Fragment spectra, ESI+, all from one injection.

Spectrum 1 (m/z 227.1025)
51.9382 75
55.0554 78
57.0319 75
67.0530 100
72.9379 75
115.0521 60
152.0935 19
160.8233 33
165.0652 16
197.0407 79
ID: Tentative composition C13H16NaO2+. A better scan would help confirm this. Retention 1630 s.

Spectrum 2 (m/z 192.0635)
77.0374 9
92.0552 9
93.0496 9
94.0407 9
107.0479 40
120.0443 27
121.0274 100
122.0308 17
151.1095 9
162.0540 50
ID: Likely formula C10H9NO3 ([M+H]+, ion C10H10NO3+). A better scan would help confirm this. Retention 1640 s.
Peaks: m/z 77.0374 C6H5+; m/z 107.0479 C7H7O+ loss of C3H3NO2; m/z 120.0443 C7H6NO+ loss of C3H4O2; m/z 121.0274 C7H5O2+ loss of C3H5NO; m/z 162.0540 C9H8NO2+ loss of CH2O

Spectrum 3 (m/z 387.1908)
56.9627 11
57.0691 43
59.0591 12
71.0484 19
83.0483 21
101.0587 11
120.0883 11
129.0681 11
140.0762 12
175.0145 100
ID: Small ions: 129.0681 C10H9+, 59.0591 C2H7N2+, 57.0691 C4H9+. Retention 1687 s.

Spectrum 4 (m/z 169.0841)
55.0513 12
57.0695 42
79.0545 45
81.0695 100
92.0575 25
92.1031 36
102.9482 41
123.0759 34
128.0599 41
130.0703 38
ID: Tentative composition C9H13O3+. Retention 1730 s.

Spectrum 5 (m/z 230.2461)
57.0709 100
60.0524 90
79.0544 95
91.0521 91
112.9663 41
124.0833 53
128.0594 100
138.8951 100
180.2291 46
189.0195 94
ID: Tentative composition C14H32NO+. Much of the strong signal is not assigned to this ion. Retention 1753 s.

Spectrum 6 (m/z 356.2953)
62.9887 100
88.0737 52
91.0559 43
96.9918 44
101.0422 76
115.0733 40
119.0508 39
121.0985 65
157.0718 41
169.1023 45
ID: No annotation. Retention 1773 s.

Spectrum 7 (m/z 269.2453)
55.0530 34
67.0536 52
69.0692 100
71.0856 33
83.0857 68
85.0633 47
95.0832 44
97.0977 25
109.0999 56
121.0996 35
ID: Likely formula C17H32O2 ([M+H]+, ion C17H33O2+). Retention 1869 s.
Peaks: m/z 55.0530 C4H7+; m/z 67.0536 C5H7+; m/z 69.0692 C5H9+; m/z 71.0856 C5H11+; m/z 83.0857 C6H11+; m/z 85.0633 C5H9O+; m/z 109.0999 C8H13+; m/z 121.0996 C9H13+

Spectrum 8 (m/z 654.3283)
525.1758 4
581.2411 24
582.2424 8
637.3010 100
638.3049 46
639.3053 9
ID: Likely formula C33H50O8P2 ([M+NH4]+, ion C33H54NO8P2+). A better scan would help confirm this. Retention 2048 s.
Ranked candidates for C33H50O8P2 [M+NH4]+: CC(C)(C)c1ccc(OP2(=O)OCC3(CO2)COP(=O)(Oc2ccc(C(C)(C)C)cc2C(C)(C)C)OC3)c(C(C)(C)C)c1 (29%); something else (71%)
Peaks: m/z 581.2411 C29H43O8P2+ loss of C4H11N; m/z 637.3010 C33H51O8P2+ loss of NH3

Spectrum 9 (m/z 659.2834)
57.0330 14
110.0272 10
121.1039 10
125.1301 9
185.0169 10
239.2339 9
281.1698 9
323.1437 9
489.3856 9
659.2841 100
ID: Likely formula C33H50O8P2 ([M+Na]+, ion C33H50NaO8P2+). This ion alone may not settle the call. Retention 2049 s.
Peaks: m/z 57.0330 C3H5O+; m/z 239.2339 C16H31O+; m/z 281.1698 C14H26NaO4+; m/z 659.2841 precursor

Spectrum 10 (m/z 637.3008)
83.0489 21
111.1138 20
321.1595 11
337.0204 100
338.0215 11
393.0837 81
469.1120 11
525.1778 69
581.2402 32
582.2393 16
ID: Likely formula C33H50O8P2 ([M+H]+, ion C33H51O8P2+). A better scan would help confirm this. Retention 2062 s.
Ranked candidates for C33H50O8P2 [M+H]+: CC(C)(C)c1ccc(OP2(=O)OCC3(CO2)COP(=O)(Oc2ccc(C(C)(C)C)cc2C(C)(C)C)OC3)c(C(C)(C)C)c1 (35%); something else (65%)
Peaks: m/z 83.0489 C5H7O+; m/z 337.0204 C11H15O8P2+; m/z 393.0837 C15H23O8P2+; m/z 469.1120 C21H27O8P2+; m/z 525.1778 C25H35O8P2+; m/z 581.2402 C29H43O8P2+ loss of C4H8

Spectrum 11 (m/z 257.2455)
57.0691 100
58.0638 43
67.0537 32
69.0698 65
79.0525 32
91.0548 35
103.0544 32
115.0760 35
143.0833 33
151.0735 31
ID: Likely formula C16H32O2 ([M+H]+, ion C16H33O2+). Retention 2257 s.

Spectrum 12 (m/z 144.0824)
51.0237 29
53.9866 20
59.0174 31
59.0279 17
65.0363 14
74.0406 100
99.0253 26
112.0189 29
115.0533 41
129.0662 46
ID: Mass differences fit C2H7N to 99.0253. Retention 2265 s.

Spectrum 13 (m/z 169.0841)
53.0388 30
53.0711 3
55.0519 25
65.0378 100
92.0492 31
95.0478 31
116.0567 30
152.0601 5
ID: Likely formula C9H12O3 ([M+H]+, ion C9H13O3+). Retention 2283 s.
Peaks: m/z 53.0388 C4H5+; m/z 65.0378 C5H5+; m/z 95.0478 C6H7O+ loss of C3H6O2

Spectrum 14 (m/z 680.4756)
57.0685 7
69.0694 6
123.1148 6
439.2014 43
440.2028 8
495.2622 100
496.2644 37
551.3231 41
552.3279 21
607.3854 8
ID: Tentative composition C42H67NO4P+. Retention 2320 s.
Ranked candidates for C42H63O4P [M+NH4]+: Tris(2,4-di-tert-butylphenyl)phosphate, CC(C)(C)c1ccc(OP(=O)(Oc2ccc(C(C)(C)C)cc2C(C)(C)C)Oc2ccc(C(C)(C)C)cc2C(C)(C)C)c(C(C)(C)C)c1 (30%); something else (70%)
Peaks: m/z 57.0685 C4H9+; m/z 69.0694 C5H9+; m/z 123.1148 C9H15+; m/z 439.2014 C26H32O4P+; m/z 495.2622 C30H40O4P+; m/z 551.3231 C34H48O4P+; m/z 552.3279 C34H49O4P+•; m/z 607.3854 C38H56O4P+ loss of C4H11N

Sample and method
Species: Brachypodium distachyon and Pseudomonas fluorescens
Acquired on: 6520 Quadrupole Time-of-Flight LC/MS
Study design: Brachypodium distachyon was grown semihydroponically with or without Pseudomonas fluorescens SBW25 and with or without iron in the watering solution. The growth solution (exometabolome) was analysed to see how iron deprivation and the bacterium change exuded metabolites such as phytosiderophores.
Strain: Bd21 and SBW25
Material: plant growth solution
Study: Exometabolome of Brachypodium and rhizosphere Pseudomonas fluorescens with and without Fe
